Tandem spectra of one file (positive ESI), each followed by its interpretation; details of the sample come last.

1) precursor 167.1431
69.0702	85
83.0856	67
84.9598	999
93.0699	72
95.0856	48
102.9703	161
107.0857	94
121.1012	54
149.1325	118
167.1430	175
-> The ion is C11H19O+. Some main peaks are unassigned, so the spectrum may be mixed. Observed at 4.4 min.

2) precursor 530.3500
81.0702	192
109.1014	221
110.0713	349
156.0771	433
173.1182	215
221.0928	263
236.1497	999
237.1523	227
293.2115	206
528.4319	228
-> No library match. Formula: undetermined. Low-mass fragments fit 110.0713 C5H8N3+, 109.1014 C8H13+, 81.0702 C6H9+. Possible markers: 110.0713 (histidine immonium). Observed at 4.4 min.

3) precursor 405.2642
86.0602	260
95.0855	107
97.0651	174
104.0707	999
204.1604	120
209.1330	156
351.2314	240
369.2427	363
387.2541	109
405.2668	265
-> The ion is C24H37O5+. A better scan would help confirm this. Observed at 4.4 min.

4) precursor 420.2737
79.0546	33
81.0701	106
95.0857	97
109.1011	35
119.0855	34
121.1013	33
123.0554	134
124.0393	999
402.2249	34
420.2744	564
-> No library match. Candidate ion formulas, none certain: C24H38NO5+ (88% of fragment height). If C24H38NO5+: main product ions: 95.0857 C7H11+, 81.0701 C6H9+. Observed at 4.5 min.

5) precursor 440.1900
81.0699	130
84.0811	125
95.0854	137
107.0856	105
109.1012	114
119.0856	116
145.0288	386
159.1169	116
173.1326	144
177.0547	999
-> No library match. Candidate ion formulas, none certain: C21H30NO9+ (100% of fragment height). Low-mass fragments fit 173.1326 C13H17+, 159.1169 C12H15+, 119.0856 C9H11+, 109.1012 C8H13+, 107.0856 C8H11+, 95.0854 C7H11+, 84.0811 C5H10N+, 81.0699 C6H9+. Observed at 4.5 min.

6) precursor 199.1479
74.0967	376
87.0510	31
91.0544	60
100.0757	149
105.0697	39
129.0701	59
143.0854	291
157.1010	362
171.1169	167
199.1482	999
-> The ion is C15H19+. Observed at 4.5 min.
Peaks: 91.0544 C7H7+; 105.0697 C8H9+ loss of C7H10; 129.0701 C10H9+ loss of C5H10; 143.0854 C11H11+ loss of C4H8; 157.1010 C12H13+ loss of C3H6; 171.1169 C13H15+ loss of C2H4; 199.1482 C15H19+ precursor

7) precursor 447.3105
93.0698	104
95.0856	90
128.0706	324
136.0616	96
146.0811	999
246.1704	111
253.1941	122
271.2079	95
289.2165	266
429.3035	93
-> The ion is C27H43O5+. A better scan would help confirm this. Some main peaks are unassigned, so the spectrum may be mixed. Observed at 4.5 min.

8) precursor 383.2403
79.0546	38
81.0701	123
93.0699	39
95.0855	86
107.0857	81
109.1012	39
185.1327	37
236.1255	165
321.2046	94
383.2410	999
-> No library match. Formula: undetermined. Low-mass fragments fit 109.1012 C8H13+, 107.0857 C8H11+, 95.0855 C7H11+, 93.0699 C7H9+, 81.0701 C6H9+, 79.0546 C6H7+. Observed at 4.5 min.

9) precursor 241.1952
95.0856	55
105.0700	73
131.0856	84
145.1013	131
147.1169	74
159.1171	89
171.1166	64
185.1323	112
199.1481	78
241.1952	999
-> Likely formula C18H28O2 ([M+H-2H2O]+, ion C18H25+). Observed at 4.5 min.
Peaks: 95.0856 C7H11+; 105.0700 C8H9+; 131.0856 C10H11+; 145.1013 C11H13+ loss of C7H12; 147.1169 C11H15+ loss of C7H10; 159.1171 C12H15+ loss of C6H10; 171.1166 C13H15+ loss of C5H10; 185.1323 C14H17+ loss of C4H8; 199.1481 C15H19+ loss of C3H6; 241.1952 C18H25+ precursor
Possible structures (probability): 0.26 19 norandrosterone, CC12CCC3C4CCC(O)CC4CCC3C1CCC2=O as [M+H-2H2O]+; 0.08 CC1=C2CCC3C4=C(CCC3C2CC1)CC(O)CC4 as [M+H-H2O]+; 0.03 CC12CCC3C4=C(CCCC4)CCC3C1CCC2=O as [M+H-H2O]+; 0.63 something else

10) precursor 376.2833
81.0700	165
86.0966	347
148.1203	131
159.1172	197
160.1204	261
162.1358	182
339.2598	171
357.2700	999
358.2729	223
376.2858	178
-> Ion formula probably C23H38NO3+. Observed at 4.5 min.

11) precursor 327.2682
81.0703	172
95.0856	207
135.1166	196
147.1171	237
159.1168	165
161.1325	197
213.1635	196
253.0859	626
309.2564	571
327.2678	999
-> Ion formula probably C23H35O+. Observed at 4.5 min.
Peaks: 81.0703 C6H9+; 95.0856 C7H11+; 135.1166 C10H15+; 147.1171 C11H15+; 159.1168 C12H15+; 161.1325 C12H17+; 213.1635 C16H21+; 309.2564 C23H33+ loss of H2O; 327.2678 C23H35O+ precursor
Possible structures (probability): 0.10 C#CC(C)C1CCC2C3CC=C4CC(O)CCC4(C)C3CCC12C as [M+H]+; 0.04 C=C1C=CCC23CCC4C(CCC5CC(O)CCC54C)C2CCC13 as [M+H]+; 0.03 C=C=CC(O)C1CCC2C3CCC4CC(O)CCC4(C)C3CCC12C as [M+H-H2O]+; 0.83 something else

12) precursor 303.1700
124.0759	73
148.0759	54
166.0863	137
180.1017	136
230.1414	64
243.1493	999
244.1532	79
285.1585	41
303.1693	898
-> [M+H]+ of C17H22N2O3; a weak lead is CCC1=C(C)C(=O)NC1=Cc1[nH]c(C)c(CCC(=O)O)c1C or something close to it. Class: Tetrapyrroles and derivatives. Observed at 4.6 min.
Peaks: 124.0759 C7H10NO+; 148.0759 C9H10NO+; 166.0863 C9H12NO2+; 180.1017 C10H14NO2+; 243.1493 C15H19N2O+ loss of C2H4O2; 285.1585 C17H21N2O2+ loss of H2O; 303.1693 C17H23N2O3+ precursor
Possible structures for C17H22N2O3 [M+H]+ (probability): 0.29 CCC1=C(C)C(=O)NC1=Cc1[nH]c(C)c(CCC(=O)O)c1C; 0.05 CCC1=C(CC)C(=Cc2[nH]cc(CCC(=O)O)c2C)NC1=O; 0.04 CCC1=C(C)C(=O)NC1=Cc1cc(C)c(CCCC(=O)O)[nH]1; 0.62 something else

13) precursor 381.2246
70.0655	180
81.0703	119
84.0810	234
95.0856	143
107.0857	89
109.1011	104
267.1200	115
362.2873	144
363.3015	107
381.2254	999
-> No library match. Formula: undetermined. Low-mass fragments fit 109.1011 C8H13+, 107.0857 C8H11+, 95.0856 C7H11+, 84.0810 C5H10N+, 81.0703 C6H9+, 70.0655 C4H8N+. Possible markers: 84.0810 (lysine or pipecolate immonium), 70.0655 (proline immonium). Observed at 4.6 min.

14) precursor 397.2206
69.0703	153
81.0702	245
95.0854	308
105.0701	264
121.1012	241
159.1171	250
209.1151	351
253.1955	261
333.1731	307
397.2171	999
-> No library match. Formula: undetermined. Low-mass fragments fit 159.1171 C12H15+, 121.1012 C9H13+, 105.0701 C8H9+, 95.0854 C7H11+, 81.0702 C6H9+, 69.0703 C5H9+. Observed at 4.6 min.

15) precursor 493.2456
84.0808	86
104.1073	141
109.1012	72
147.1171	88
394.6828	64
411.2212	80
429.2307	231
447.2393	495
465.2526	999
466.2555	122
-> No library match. Candidate ion formulas, none certain: C26H38ClN2O5+ (84% of fragment height). Precursor loses CO to 465.2526, CH2O2 to 447.2393, CH2O2 + H2O to 429.2307. Low-mass fragments fit 147.1171 C11H15+, 109.1012 C8H13+, 104.1073 C5H14NO+, 84.0808 C5H10N+. Observed at 4.6 min.

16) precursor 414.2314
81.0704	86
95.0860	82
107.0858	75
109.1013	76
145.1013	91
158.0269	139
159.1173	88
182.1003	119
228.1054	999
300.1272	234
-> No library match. Candidate ion formulas, none certain: C21H36NO5S+ (93% of fragment height). Low-mass fragments fit 159.1173 C12H15+, 145.1013 C11H13+, 109.1013 C8H13+, 107.0858 C8H11+, 95.0860 C7H11+, 81.0704 C6H9+. Observed at 4.6 min.

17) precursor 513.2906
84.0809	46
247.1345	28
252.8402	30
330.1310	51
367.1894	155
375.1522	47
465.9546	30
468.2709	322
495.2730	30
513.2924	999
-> Ion formula probably C27H42N2NaO6+. This ion alone may not settle the call. Observed at 4.6 min.
Peaks: 84.0809 C5H10N+; 330.1310 C16H21NNaO5+; 367.1894 C21H28NaO4+; 375.1522 C17H24N2NaO6+; 468.2709 C26H39NNaO5+ loss of CH3NO; 513.2924 C27H42N2NaO6+ precursor

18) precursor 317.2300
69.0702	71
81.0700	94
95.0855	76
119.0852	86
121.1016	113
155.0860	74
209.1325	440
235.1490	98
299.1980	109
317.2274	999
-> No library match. Formula: undetermined. Low-mass fragments fit 121.1016 C9H13+, 119.0852 C9H11+, 95.0855 C7H11+, 81.0700 C6H9+, 69.0702 C5H9+. Observed at 4.6 min.

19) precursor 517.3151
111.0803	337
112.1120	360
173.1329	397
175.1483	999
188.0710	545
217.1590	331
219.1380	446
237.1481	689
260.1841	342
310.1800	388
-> Ion formula probably C30H45O7+. Observed at 4.6 min.
Peaks: 111.0803 C7H11O+; 173.1329 C13H17+; 175.1483 C13H19+; 217.1590 C15H21O+; 219.1380 C14H19O2+; 237.1481 C14H21O3+

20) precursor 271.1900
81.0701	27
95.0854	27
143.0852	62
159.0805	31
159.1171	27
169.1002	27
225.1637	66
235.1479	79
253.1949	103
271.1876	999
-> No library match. Formula: undetermined. Low-mass fragments fit 95.0854 C7H11+, 81.0701 C6H9+. Observed at 4.7 min.

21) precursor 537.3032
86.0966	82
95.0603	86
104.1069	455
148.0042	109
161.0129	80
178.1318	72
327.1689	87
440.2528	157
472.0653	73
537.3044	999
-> Likely formula C28H42N4O5 ([M+Na]+, ion C28H42N4NaO5+). This ion alone may not settle the call. Observed at 4.7 min.
Peaks: 86.0966 C5H12N+; 95.0603 C5H7N2+; 104.1069 C5H14NO+; 178.1318 C8H17N3Na+; 537.3044 C28H42N4NaO5+ precursor

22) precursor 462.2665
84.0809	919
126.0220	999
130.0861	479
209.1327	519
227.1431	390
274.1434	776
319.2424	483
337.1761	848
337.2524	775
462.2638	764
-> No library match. Formula: undetermined. Low-mass fragments fit 84.0809 C5H10N+. Possible markers: 84.0809 (lysine or pipecolate immonium). Observed at 4.7 min.

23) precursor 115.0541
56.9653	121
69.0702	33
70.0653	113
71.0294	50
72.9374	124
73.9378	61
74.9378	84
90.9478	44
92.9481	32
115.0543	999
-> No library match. Formula: undetermined. Observed at 4.7 min.

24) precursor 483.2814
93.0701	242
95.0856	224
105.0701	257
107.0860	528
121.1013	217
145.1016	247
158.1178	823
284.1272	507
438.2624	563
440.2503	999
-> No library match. Formula: undetermined. Low-mass fragments fit 158.1178 C8H16NO2+, 145.1016 C11H13+, 121.1013 C9H13+, 107.0860 C8H11+, 105.0701 C8H9+, 95.0856 C7H11+, 93.0701 C7H9+. Observed at 4.7 min.

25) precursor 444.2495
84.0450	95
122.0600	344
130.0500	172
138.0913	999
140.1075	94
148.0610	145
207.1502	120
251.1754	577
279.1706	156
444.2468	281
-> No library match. Candidate ion formulas, none certain: C24H34N3O5+ (94% of fragment height). Top candidate: [M+H]+ of C24H33N3O5. If C24H34N3O5+: assigned ions: 279.1706 C15H23N2O3+, 251.1754 C14H23N2O2+, 207.1502 C12H19N2O+, 148.0610 C5H10NO4+, 140.1075 C8H14NO+, 138.0913 C8H12NO+, 130.0500 C5H8NO3+, 122.0600 C7H8NO+, 84.0450 C4H6NO+. Observed at 4.7 min.

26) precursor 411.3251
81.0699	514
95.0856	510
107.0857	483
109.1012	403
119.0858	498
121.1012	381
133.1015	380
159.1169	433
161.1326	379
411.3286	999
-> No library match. Formula: undetermined. Low-mass fragments fit 161.1326 C12H17+, 159.1169 C12H15+, 133.1015 C10H13+, 121.1012 C9H13+, 119.0858 C9H11+, 109.1012 C8H13+, 107.0857 C8H11+, 95.0856 C7H11+, 81.0699 C6H9+. Observed at 4.7 min.

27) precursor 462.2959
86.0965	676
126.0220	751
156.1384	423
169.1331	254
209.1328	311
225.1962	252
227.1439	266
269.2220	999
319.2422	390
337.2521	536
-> Likely formula C25H39N3O5 ([M+H]+, ion C25H40N3O5+). A better scan would help confirm this. Observed at 4.7 min.
Peaks: 86.0965 C5H12N+; 156.1384 C9H18NO+; 169.1331 C9H17N2O+; 209.1328 C16H17+; 225.1962 C13H25N2O+; 227.1439 C16H19O+; 269.2220 C15H29N2O2+; 319.2422 C24H31+; 337.2521 C24H33O+

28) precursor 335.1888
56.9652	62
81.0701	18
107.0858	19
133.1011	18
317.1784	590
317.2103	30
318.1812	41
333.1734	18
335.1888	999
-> Ion formula probably C19H28ClN2O+. A better scan would help confirm this. Observed at 4.8 min.
Peaks: 317.1784 C19H26ClN2+ loss of H2O; 335.1888 C19H28ClN2O+ precursor

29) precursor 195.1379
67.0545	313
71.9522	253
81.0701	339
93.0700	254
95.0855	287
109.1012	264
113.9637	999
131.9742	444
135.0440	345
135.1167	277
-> The ion is C12H19O2+. Observed at 4.8 min.
Peaks: 67.0545 C5H7+; 81.0701 C6H9+; 93.0700 C7H9+; 95.0855 C7H11+; 109.1012 C8H13+ loss of C4H6O2; 135.1167 C10H15+ loss of C2H4O2

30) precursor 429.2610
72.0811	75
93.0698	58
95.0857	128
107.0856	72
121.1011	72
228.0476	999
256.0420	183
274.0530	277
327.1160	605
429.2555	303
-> Ion formula probably C24H38NaO5+. A better scan would help confirm this. Some main peaks are unassigned, so the spectrum may be mixed. Observed at 4.8 min.

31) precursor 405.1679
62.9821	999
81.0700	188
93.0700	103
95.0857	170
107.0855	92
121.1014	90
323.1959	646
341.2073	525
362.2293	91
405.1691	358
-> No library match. Formula: undetermined. Low-mass fragments fit 121.1014 C9H13+, 107.0855 C8H11+, 95.0857 C7H11+, 93.0700 C7H9+, 81.0700 C6H9+. Observed at 4.8 min.

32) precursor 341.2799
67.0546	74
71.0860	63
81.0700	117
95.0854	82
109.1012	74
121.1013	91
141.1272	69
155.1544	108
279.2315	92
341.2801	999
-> Ion formula probably C19H37N2O3+. A better scan would help confirm this. Observed at 4.8 min.
Peaks: 67.0546 C5H7+; 71.0860 C5H11+; 81.0700 C6H9+; 95.0854 C7H11+; 109.1012 C8H13+; 121.1013 C9H13+; 141.1272 C9H17O+; 155.1544 C9H19N2+; 279.2315 C18H31O2+ loss of CH6N2O; 341.2801 C19H37N2O3+ precursor

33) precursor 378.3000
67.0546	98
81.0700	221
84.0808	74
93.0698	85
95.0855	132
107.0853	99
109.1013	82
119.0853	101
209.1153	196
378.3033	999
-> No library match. Formula: undetermined. Low-mass fragments fit 119.0853 C9H11+, 109.1013 C8H13+, 107.0853 C8H11+, 95.0855 C7H11+, 93.0698 C7H9+, 84.0808 C5H10N+, 81.0700 C6H9+, 67.0546 C5H7+. Possible markers: 84.0808 (lysine or pipecolate immonium). Observed at 4.8 min.

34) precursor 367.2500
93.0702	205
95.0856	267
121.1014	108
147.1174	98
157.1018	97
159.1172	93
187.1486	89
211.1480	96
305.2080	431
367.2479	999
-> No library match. Formula: undetermined. Low-mass fragments fit 159.1172 C12H15+, 157.1018 C12H13+, 147.1174 C11H15+, 121.1014 C9H13+, 95.0856 C7H11+, 93.0702 C7H9+. Observed at 4.8 min.

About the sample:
Sample origin: Mus musculus
Acquired on: Q Exactive
Study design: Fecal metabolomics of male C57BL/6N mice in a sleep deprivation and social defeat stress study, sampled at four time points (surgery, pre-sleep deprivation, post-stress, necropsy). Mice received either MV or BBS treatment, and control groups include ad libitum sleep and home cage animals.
Time: post stress
Strain: C57BL/6N
Latitude and longitude as deposited: 42.06 N, 87.67 W
Treatment: MV
Method: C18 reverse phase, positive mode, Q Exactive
Extract: methanol-water (1:1)
Material: stool
Sleep: ad libitum
Study: ONR Primary - Stool
